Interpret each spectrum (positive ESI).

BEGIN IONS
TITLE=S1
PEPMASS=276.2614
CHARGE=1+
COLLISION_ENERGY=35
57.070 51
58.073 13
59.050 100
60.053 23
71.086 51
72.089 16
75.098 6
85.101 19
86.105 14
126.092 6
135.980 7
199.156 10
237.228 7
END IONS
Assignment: Likely formula C16H34O3 ([M+H]+, ion C16H35O3+). What was isolated is the M+1 isotope of that ion. Confidence 0.92. Observed at 2.9 min.

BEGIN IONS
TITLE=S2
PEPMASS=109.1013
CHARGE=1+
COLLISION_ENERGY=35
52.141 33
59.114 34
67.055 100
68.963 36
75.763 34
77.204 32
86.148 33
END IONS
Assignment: Ion formula C8H13+; adduct and structure open. This scan alone may not settle the call. Much of the strong signal is not assigned to this ion. Observed at 3.0 min.

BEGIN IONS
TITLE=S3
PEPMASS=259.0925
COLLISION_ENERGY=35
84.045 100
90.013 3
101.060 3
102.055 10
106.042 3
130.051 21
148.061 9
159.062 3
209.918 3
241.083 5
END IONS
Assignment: [M+H-H2O]+ of C10H16N2O7; a weak lead is Glu-glu, NC(CCC(=O)O)C(=O)NC(CCC(=O)O)C(=O)O or something close to it. Class: Carboxylic acids and derivatives. Confidence 0.53. Observed at 3.0 min.
Annotated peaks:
84.045: C4H6NO+
102.055: C4H8NO2+
130.051: C5H8NO3+
148.061: C5H10NO4+
241.083: C10H13N2O5+ (loss of H2O)
Candidates, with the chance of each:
Glu-glu, NC(CCC(=O)O)C(=O)NC(CCC(=O)O)C(=O)O as [M+H-H2O]+: 0.53
PyroGlu-Glu, O=C(O)CCC(NC(=O)C1CCC(=O)N1)C(=O)O as [M+H]+: 0.17
.gamma.-Glutamyl-L-glutamic Acid, NC(CCC(=O)NC(CCC(=O)O)C(=O)O)C(=O)O as [M+H-H2O]+: 0.08
not listed: 0.22

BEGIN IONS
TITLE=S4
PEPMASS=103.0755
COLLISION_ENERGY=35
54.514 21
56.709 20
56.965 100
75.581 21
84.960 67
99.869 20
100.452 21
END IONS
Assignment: Likely formula C5H10O2 ([M+H]+, ion C5H11O2+). Much of the strong signal is not assigned to this ion. The spectrum may be mixed. Observed at 3.0 min.

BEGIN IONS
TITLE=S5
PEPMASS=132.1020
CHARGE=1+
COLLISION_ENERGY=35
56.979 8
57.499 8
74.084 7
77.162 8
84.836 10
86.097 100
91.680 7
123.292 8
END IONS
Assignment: Likely formula C6H13NO2 ([M+H]+, ion C6H14NO2+). Class: Carboxylic acids and derivatives. Confidence 0.84. Observed at 3.0 min.
Annotated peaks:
86.097: C5H12N+ (loss of CH2O2)
Candidates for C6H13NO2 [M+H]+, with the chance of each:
Isoleucine, CCC(C)C(N)C(=O)O: 0.27
Leucine, CC(C)CC(N)C(=O)O: 0.06
not listed: 0.67

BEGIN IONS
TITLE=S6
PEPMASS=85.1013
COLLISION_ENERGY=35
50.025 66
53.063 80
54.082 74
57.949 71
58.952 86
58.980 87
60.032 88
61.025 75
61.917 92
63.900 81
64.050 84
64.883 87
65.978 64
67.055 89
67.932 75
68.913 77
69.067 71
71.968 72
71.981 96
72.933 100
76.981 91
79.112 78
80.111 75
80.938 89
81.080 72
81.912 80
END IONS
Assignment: Best ion formula, uncertain: C6H13+. Much of the strong signal is not assigned to this ion. The spectrum may be mixed. Observed at 3.0 min.

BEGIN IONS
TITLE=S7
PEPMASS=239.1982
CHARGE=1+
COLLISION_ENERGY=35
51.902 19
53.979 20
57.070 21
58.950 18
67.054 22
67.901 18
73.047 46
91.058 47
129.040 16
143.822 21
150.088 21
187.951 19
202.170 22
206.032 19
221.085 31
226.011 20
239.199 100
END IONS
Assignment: Reads as siloxane background ion. This scan alone may not settle the call. Confidence 0.93. Observed at 3.0 min.

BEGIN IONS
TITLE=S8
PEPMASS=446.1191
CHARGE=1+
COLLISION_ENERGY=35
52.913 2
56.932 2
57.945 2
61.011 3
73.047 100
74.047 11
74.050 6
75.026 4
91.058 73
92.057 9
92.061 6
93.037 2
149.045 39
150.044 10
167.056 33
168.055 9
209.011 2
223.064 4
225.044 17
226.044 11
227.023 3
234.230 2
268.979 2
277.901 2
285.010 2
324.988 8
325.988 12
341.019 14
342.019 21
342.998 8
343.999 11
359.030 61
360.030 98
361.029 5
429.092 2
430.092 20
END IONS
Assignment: Reads as siloxane background ion. Confidence 0.95. Observed at 3.0 min.

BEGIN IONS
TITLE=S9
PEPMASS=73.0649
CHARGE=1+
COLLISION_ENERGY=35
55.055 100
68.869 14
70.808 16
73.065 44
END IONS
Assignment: Likely formula C4H8O ([M+H]+, ion C4H9O+). This scan alone may not settle the call. Confidence 0.90. Observed at 3.0 min.
Annotated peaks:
55.055: C4H7+ (loss of H2O)
73.065: C4H9O+ precursor
Candidates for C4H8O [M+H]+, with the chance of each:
Butanone, CCC(C)=O: 0.28
2-methylpropanal, CC(C)C=O: 0.12
Tetrahydrofuran, C1CCOC1: 0.06
3-Buten-1-ol, C=CCCO: 0.05
Cyclobutanol, OC1CCC1: 0.03
not listed: 0.46

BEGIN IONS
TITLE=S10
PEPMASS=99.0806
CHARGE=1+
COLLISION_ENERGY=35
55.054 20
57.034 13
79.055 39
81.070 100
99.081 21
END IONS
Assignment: Likely formula C6H10O ([M+H]+, ion C6H11O+). Confidence 0.78. Observed at 3.0 min.
Annotated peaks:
55.054: C4H7+ (loss of C2H4O)
57.034: C3H5O+ (loss of C3H6)
81.070: C6H9+ (loss of H2O)
99.081: C6H11O+ precursor
Candidates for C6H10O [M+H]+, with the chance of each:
Cyclohexanone, O=C1CCCCC1: 0.22
3-methylcyclopentanone, CC1CCC(=O)C1: 0.08
4-hexen-3-one, CC=CC(=O)CC: 0.07
not listed: 0.63

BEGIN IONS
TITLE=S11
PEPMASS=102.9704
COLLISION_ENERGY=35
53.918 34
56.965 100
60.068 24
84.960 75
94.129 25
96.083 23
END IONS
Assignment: Reads as inorganic or metal-containing ion. Confidence 0.80. Observed at 3.1 min.

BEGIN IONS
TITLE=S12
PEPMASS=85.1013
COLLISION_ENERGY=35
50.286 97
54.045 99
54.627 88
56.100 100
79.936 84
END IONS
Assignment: Best ion formula, uncertain: C6H13+. This scan alone may not settle the call. Much of the strong signal is not assigned to this ion. The spectrum may be mixed. Observed at 3.1 min.

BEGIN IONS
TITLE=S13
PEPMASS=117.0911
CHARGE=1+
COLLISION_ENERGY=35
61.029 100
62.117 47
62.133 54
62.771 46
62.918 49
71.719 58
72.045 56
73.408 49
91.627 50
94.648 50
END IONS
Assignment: Likely formula C6H12O2 ([M+H]+, ion C6H13O2+). Much of the strong signal is not assigned to this ion. The spectrum may be mixed. Observed at 3.1 min.

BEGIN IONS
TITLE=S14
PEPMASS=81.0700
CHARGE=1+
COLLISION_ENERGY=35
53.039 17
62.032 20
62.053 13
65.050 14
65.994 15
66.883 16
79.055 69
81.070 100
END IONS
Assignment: Ion formula C6H9+; adduct and structure open. This scan alone may not settle the call. Observed at 3.1 min.

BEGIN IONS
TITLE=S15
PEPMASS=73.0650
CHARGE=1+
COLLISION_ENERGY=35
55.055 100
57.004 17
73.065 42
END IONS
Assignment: Likely formula C4H8O ([M+H]+, ion C4H9O+). Class: Organooxygen compounds. Confidence 0.86. Observed at 3.1 min.
Annotated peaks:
55.055: C4H7+ (loss of H2O)
73.065: C4H9O+ precursor
Candidates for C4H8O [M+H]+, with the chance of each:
2-methylpropanal, CC(C)C=O: 0.16
Butanal, CCCC=O: 0.11
Butanone, CCC(C)=O: 0.11
Cyclobutanol, OC1CCC1: 0.06
not listed: 0.56

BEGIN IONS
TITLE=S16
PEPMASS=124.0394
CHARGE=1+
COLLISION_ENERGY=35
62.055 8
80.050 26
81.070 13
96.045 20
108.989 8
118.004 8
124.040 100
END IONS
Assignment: Likely nicotinic acid, O=C(O)c1cccnc1 (C6H5NO2, [M+H]+). Class: Pyridines and derivatives. This scan alone may not settle the call. Confidence 0.84. Observed at 3.1 min.
Annotated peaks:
80.050: C5H6N+ (loss of CO2)
96.045: C5H6NO+ (loss of CO)
124.040: C6H6NO2+ precursor
Candidates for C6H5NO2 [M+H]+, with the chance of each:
nicotinic acid, O=C(O)c1cccnc1: 0.84
not listed: 0.16

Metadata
Sample origin: Vibrio cholerae
Mass spectrometer: Thermo Fusion Orbitrap
Study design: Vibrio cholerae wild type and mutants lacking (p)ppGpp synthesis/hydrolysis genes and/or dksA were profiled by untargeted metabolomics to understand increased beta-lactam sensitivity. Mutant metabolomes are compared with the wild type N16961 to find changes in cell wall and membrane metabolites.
Strain: N16961 background
Material: bacterial cells
Method: rp pos
Sample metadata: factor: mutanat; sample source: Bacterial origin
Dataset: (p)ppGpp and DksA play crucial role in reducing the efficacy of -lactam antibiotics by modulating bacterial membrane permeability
